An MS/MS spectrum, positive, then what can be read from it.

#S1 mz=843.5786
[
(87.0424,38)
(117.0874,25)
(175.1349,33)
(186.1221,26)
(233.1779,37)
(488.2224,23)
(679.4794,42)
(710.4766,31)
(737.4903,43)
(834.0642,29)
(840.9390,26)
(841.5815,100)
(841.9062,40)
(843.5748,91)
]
By mass alone: 87.0424 C4H7O2+. Formula: undetermined. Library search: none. RT = 6.5 min

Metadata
Organism: Homo sapiens
Acquired on: maXis
Material: skin
Clinical group: healthy
Data set: DrugMetabolism
Keywords: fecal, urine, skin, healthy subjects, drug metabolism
